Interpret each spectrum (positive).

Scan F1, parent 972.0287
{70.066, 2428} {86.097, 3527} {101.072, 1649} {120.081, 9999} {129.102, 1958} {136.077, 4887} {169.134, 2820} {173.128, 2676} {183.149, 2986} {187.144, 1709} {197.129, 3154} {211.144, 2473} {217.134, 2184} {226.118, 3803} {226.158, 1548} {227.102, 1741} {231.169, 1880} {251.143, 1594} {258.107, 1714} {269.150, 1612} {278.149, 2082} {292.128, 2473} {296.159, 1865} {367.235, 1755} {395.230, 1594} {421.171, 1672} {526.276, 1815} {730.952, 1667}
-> Small ions: 173.128 C8H17N2O2+, 129.102 C6H13N2O+, 120.081 C8H10N+, 86.097 C5H12N+. It comes off at 5.3 min.

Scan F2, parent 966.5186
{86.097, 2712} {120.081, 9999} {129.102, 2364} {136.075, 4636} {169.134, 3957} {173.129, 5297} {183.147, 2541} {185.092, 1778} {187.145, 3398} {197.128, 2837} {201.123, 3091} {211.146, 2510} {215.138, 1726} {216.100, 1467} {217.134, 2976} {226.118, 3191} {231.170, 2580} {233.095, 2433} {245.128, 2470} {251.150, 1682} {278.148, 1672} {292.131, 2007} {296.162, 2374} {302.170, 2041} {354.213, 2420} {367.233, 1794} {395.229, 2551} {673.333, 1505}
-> Small ions: 169.134 C9H17N2O+, 120.081 C8H10N+. It comes off at 5.4 min.

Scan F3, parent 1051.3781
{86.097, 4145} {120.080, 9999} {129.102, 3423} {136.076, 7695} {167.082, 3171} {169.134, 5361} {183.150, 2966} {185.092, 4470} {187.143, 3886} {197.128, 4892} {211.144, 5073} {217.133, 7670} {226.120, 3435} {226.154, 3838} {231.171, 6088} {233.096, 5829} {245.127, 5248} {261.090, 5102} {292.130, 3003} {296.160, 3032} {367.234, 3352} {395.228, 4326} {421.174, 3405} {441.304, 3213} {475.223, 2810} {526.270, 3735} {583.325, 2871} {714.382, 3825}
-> Small ions: 169.134 C9H17N2O+, 167.082 C8H11N2O2+, 136.076 C8H10NO+, 129.102 C6H13N2O+, 120.080 C8H10N+. It comes off at 5.4 min.

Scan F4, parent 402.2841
{158.118, 347} {172.134, 883} [C9H18NO2+] {174.075, 260} {230.142, 1561} {286.202, 9999} [C15H28NO4+] {287.206, 1293} {288.209, 274} {402.284, 688} [C21H40NO6+ (precursor)]
-> Tentatively butyl 3-[bis(3-butoxy-3-oxopropyl)amino]propanoate, CCCCOC(=O)CCN(CCC(=O)OCCCC)CCC(=O)OCCCC (C21H39NO6, [M+H]+). It comes off at 6.2 min.
Structure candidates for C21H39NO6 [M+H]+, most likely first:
  butyl 3-[bis(3-butoxy-3-oxopropyl)amino]propanoate, CCCCOC(=O)CCN(CCC(=O)OCCCC)CCC(=O)OCCCC, p=0.54
  CC(C)COC(=O)CCN(CCC(=O)OCC(C)C)CCC(=O)OCC(C)C, p=0.09
  not listed, p=0.37

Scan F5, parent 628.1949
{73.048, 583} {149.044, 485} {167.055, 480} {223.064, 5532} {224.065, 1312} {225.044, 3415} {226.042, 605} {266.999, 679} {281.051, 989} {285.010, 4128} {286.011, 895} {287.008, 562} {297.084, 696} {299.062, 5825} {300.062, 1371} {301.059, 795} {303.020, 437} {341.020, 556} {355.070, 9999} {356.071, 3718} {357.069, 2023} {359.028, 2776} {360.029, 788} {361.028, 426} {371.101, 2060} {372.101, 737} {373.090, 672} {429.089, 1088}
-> Likely siloxane background ion. It comes off at 9.5 min.

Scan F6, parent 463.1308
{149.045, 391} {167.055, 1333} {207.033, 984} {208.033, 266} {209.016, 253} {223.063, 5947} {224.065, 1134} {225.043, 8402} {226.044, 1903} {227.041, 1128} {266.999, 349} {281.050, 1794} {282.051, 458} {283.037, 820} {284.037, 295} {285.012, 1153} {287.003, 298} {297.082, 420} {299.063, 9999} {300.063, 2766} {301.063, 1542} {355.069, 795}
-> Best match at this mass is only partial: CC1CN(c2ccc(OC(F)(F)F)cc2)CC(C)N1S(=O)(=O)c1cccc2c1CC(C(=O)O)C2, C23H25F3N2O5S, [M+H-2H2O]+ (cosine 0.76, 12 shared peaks). It comes off at 8.2 min.

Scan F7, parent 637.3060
{147.116, 955} [C11H15+] {227.045, 222} {239.048, 328} {295.110, 318} {337.023, 3230} [C11H15O8P2+] {338.025, 357} {393.088, 4174} {394.090, 942} {469.120, 745} {470.116, 304} {525.182, 3569} {526.184, 1069} {581.243, 9999} [C29H43O8P2+ (C4H8 lost)] {582.246, 3410} {583.248, 690} {637.307, 3689} [C33H51O8P2+ (precursor)]
-> Best ion formula, uncertain: C33H51O8P2+. It comes off at 8.7 min.
Structure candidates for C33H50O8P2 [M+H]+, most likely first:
  CC(C)(C)c1ccc(OP2(=O)OCC3(CO2)COP(=O)(Oc2ccc(C(C)(C)C)cc2C(C)(C)C)OC3)c(C(C)(C)C)c1, p=0.47
  not listed, p=0.53

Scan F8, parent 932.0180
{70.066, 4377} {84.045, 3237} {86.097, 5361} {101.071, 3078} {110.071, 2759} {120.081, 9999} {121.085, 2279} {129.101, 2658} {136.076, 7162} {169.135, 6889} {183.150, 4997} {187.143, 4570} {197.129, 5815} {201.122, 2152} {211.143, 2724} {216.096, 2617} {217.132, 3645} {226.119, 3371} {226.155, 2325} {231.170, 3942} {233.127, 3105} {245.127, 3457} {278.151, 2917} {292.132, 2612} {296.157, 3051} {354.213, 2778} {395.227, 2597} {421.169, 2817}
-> Small ions: 136.076 C8H10NO+, 120.081 C8H10N+, 101.071 C4H9N2O+, 86.097 C5H12N+. It comes off at 5.3 min.

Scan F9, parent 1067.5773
{86.097, 2656} [C5H12N+] {120.081, 9999} [C8H10N+] {129.100, 3215} {136.076, 6196} [C8H10NO+] {169.134, 5429} [C9H17N2O+] {183.150, 2489} {187.144, 3122} [C9H19N2O2+] {197.128, 4660} [C10H17N2O2+] {201.124, 3337} [C9H17N2O3+] {211.145, 2411} [C11H19N2O2+] {215.140, 2328} [C10H19N2O3+] {217.135, 3552} {226.118, 3003} [C10H16N3O3+] {231.169, 2917} {245.129, 3471} [C14H17N2O2+] {278.151, 2411} [C14H20N3O3+] {292.128, 3703} {296.160, 3269} [C14H22N3O4+] {326.173, 2595} {340.163, 3012} [C15H18N9O+] {367.233, 2990} {395.228, 4199} {526.269, 3676} {583.324, 2688} {673.337, 2829} {730.949, 3618} {731.456, 2619} {1032.600, 2851}
-> Tentatively CCC(C)C(NC(=O)C(CCC(N)=O)NC(=O)C1CCCN1C(=O)C(Cc1ccccc1)NC(=O)C(CO)NC(=O)C(CC(C)C)NC(=O)C(CO)NC(=O)C(CC(C)C)NC(=O)C(N)Cc1ccc(O)cc1)C(=O)O or a related isomer (C52H78N10O14, [M+H]+). It comes off at 5.4 min.

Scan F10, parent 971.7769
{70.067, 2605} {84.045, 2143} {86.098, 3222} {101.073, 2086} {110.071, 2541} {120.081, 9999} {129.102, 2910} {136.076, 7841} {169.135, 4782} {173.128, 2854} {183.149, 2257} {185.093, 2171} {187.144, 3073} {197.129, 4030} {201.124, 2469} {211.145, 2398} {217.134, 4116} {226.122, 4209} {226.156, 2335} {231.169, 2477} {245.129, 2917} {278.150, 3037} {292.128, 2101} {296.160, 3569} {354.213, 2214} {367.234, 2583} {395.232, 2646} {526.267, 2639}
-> Small ions: 136.076 C8H10NO+, 129.102 C6H13N2O+, 120.081 C8H10N+, 110.071 C5H8N3+, 84.045 C4H6NO+. It comes off at 5.3 min.

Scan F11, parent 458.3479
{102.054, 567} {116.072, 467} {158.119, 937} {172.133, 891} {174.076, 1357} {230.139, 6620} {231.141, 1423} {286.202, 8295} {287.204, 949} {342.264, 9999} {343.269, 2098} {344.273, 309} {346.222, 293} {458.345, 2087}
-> Formula candidates: C25H48NO6+ 0.66. Assuming C25H48NO6+: assigned ions: 342.264 C19H36NO4+, 286.202 C15H28NO4+, 230.139 C11H20NO4+, 174.076 C7H12NO4+, 172.133 C9H18NO2+, 102.054 C4H8NO2+. It comes off at 7.4 min.

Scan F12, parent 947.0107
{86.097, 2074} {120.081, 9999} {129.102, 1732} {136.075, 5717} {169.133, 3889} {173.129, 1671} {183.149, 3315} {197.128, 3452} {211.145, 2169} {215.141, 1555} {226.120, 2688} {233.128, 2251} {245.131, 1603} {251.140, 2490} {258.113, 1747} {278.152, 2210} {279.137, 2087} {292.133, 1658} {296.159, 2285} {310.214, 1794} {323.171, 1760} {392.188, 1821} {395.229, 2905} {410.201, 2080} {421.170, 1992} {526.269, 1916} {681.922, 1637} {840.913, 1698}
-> Small ions: 173.129 C8H17N2O2+, 169.133 C9H17N2O+, 120.081 C8H10N+. It comes off at 5.2 min.

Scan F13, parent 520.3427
{104.108, 1750} {125.003, 586} {184.074, 9999} [C5H15NO4P+] {185.078, 491} {258.107, 540} {337.275, 704} [C21H37O3+] {502.329, 495} [C26H49NO6P+ (H2O lost)] {503.331, 316} {520.338, 1830} [C26H51NO7P+ (precursor)]
-> C26H51NO7P+; most likely C26H50NO7P as [M+H]+. No structure assigned. It comes off at 6.8 min.

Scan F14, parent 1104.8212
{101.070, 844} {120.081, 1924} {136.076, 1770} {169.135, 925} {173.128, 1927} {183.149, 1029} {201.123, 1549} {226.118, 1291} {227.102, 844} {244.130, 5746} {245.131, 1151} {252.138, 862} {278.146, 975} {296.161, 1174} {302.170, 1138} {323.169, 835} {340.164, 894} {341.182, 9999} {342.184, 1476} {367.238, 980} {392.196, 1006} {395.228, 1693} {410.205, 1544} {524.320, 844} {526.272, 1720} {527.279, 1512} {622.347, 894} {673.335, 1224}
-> Small ions: 136.076 C8H10NO+, 120.081 C8H10N+. It comes off at 5.1 min.

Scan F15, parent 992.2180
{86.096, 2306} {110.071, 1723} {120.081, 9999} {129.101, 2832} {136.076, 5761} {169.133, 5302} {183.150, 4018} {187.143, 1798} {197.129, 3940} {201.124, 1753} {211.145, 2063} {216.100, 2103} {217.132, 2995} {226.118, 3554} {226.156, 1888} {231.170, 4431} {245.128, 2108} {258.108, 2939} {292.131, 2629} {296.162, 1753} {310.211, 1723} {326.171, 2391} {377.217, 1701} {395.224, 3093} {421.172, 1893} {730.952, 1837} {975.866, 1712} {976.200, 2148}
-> Small ions: 169.133 C9H17N2O+, 136.076 C8H10NO+, 120.081 C8H10N+, 110.071 C5H8N3+, 86.096 C5H12N+. It comes off at 5.4 min.

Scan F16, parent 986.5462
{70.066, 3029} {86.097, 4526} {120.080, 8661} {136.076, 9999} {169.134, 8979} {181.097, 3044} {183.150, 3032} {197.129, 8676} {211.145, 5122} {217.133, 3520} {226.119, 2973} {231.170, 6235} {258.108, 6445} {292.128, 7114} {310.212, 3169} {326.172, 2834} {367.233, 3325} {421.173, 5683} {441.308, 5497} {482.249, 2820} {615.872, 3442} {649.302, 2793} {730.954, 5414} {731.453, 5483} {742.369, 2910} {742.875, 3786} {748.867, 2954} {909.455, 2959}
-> Small ions: 169.134 C9H17N2O+, 136.076 C8H10NO+, 120.080 C8H10N+, 86.097 C5H12N+. It comes off at 5.4 min.

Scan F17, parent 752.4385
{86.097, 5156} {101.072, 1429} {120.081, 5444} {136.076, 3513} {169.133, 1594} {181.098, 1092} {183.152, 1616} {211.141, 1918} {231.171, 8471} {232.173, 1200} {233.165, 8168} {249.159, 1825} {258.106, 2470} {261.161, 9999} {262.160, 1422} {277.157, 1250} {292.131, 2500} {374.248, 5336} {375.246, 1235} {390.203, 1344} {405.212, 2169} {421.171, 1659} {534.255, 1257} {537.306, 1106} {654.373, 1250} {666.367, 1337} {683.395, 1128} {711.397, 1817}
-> Small ions: 136.076 C8H10NO+, 120.081 C8H10N+, 86.097 C5H12N+. It comes off at 5.2 min.

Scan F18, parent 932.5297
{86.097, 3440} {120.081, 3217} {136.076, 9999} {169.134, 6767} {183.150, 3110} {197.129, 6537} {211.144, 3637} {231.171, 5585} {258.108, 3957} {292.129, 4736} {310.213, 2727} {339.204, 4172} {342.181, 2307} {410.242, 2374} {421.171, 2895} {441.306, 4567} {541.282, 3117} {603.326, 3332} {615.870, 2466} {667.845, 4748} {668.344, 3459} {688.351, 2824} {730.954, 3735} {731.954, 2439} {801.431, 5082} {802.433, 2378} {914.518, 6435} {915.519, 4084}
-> Neutral losses: H2O to 914.518. Small ions: 169.134 C9H17N2O+, 136.076 C8H10NO+, 120.081 C8H10N+, 86.097 C5H12N+. It comes off at 5.4 min.

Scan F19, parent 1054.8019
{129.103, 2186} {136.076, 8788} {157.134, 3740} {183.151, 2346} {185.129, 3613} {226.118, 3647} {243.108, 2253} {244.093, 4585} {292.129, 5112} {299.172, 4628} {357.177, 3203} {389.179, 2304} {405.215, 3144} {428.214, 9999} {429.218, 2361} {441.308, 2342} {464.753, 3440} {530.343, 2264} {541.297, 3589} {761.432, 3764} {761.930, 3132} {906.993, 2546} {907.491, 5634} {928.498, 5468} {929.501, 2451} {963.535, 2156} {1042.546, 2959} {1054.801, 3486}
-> Small ions: 157.134 C8H17N2O+, 136.076 C8H10NO+. It comes off at 5.0 min.

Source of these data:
Source given for the study: food metagenome
Instrument: maXis
Extract: ethanol
Method: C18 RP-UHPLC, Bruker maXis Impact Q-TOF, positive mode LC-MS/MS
Material: food and beverage
Dataset: Global Foodomics dataset 3500
